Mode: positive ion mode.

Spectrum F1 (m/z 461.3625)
Large (over 20%): [159.1160 [C12H15+]	173.1349	217.1615	367.2987 [C26H39O+ loss of C3H10O3]	425.3389	443.3523 [C29H47O3+ loss of H2O]	444.3541]
Medium (5 to 20%): [135.1163 [C10H15+]	177.1633 [C13H21+]	189.1631 [C14H21+]	231.1731	368.3077 [C26H40O+•]	407.3262	426.3408]
Assignment: Composition C29H49O4+; not identified further. This scan alone may not settle the call. Elutes at 6.6 min.

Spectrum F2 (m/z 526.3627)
Large (over 20%): [142.0263 [C2H9NO4P+]]
Medium (5 to 20%): [135.1200	149.1302	161.1305	201.1619	283.2315	367.3325	368.3311 [C26H42N+]	385.3470 [C27H45O+]]
Small (up to 5%): [109.0993	173.1391	200.1551	285.2596	349.1740]
Assignment: Tentative composition C29H53NO5P+. This scan alone may not settle the call. Elutes at 6.4 min.
Structure candidates for C29H49O5P [M+NH4]+, most likely first: COP(=O)(O)C(=O)OC1CCC2(C)C(=CCC3C2CCC2(C)C(C(C)CCCC(C)C)CCC32)C1: 0.11; something else: 0.89

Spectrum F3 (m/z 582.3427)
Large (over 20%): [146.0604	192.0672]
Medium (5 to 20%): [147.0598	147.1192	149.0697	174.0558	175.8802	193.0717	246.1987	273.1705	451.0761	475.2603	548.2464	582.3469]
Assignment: Composition C34H48NO7+; not identified further. This scan alone may not settle the call. Elutes at 6.3 min.

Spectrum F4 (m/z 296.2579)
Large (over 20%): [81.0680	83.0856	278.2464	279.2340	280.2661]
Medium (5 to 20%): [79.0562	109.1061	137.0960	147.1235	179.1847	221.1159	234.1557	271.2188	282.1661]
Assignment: Composition C18H34NO2+; not identified further. Elutes at 6.3 min.

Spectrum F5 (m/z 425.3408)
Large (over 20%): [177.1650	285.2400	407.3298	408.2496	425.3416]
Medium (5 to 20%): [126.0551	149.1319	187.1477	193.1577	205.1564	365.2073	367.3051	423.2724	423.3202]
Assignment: Tentative composition C29H45O2+. Some main peaks are unassigned, so the spectrum may be mixed. Elutes at 6.7 min.

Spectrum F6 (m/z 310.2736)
Large (over 20%): [81.0688	292.2647 [C19H34NO+ loss of H2O]	310.2745 [C19H36NO2+ precursor]]
Medium (5 to 20%): [86.0597 [C4H8NO+]	95.0866	121.1015 [C9H13+]	131.0831	133.1017 [C10H13+]	145.1035	179.1803 [C13H23+]	203.1807	293.2680]
Small (up to 5%): [82.0696	171.9893]
Assignment: Composition C19H36NO2+; not identified further. This scan alone may not settle the call. Elutes at 6.6 min.

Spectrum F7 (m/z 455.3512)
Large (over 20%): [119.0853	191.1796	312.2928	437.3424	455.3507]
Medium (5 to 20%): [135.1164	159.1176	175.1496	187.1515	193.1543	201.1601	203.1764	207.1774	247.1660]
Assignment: Composition C30H47O3+; not identified further. This scan alone may not settle the call. Elutes at 6.5 min.

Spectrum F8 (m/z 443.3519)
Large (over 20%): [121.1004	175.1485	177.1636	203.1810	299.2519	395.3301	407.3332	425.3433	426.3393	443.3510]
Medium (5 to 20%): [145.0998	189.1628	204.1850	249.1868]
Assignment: Composition C29H47O3+; not identified further. This scan alone may not settle the call. Elutes at 6.7 min.

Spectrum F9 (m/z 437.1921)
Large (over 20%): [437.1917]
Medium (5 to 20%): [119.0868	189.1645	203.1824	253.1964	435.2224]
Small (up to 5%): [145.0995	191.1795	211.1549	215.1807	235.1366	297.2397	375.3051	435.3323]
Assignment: Tentative composition C24H30NaO6+. This scan alone may not settle the call. Elutes at 6.5 min.

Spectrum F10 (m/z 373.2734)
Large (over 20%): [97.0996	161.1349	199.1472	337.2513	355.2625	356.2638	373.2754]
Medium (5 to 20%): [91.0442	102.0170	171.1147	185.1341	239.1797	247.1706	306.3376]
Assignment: Composition C24H37O3+; not identified further. Some main peaks are unassigned, so the spectrum may be mixed. Elutes at 6.4 min.

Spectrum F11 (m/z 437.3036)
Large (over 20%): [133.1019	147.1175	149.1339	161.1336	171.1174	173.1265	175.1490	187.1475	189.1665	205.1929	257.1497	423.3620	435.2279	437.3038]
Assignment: Tentative composition C29H41O3+. Elutes at 6.2 min.

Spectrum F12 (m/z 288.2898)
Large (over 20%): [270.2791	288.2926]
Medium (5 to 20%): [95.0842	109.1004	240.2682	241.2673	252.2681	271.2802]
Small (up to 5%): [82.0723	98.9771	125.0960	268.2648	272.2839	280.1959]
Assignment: Tentative formulas, best first: C17H38NO2+ 0.82. If right, neutral C17H37NO2, [M+H]+. Assuming C17H38NO2+: fragments: 270.2791 C17H36NO+, 252.2681 C17H34N+, 240.2682 C16H34N+, 125.0960 C8H13O+, 109.1004 C8H13+. Mass differences fit H2O to 270.2791, 2 H2O to 252.2681. Elutes at 6.6 min.

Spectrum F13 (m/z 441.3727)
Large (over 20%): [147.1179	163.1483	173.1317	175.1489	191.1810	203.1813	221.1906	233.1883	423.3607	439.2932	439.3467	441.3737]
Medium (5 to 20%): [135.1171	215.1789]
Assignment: Composition C30H49O2+; not identified further. Elutes at 6.2 min.

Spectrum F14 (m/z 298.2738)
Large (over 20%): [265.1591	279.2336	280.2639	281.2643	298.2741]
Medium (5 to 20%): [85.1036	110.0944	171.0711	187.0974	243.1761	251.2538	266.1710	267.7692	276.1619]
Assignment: Composition C18H36NO2+; not identified further. Some main peaks are unassigned, so the spectrum may be mixed. Elutes at 6.5 min.

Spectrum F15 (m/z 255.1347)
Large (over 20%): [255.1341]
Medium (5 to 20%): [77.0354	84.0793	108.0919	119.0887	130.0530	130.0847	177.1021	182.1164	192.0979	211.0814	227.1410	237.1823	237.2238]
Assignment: Composition C12H19N2O4+; not identified further. This scan alone may not settle the call. Elutes at 6.4 min.

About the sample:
Source: Mus musculus
Mass spectrometer: maXis
Preparation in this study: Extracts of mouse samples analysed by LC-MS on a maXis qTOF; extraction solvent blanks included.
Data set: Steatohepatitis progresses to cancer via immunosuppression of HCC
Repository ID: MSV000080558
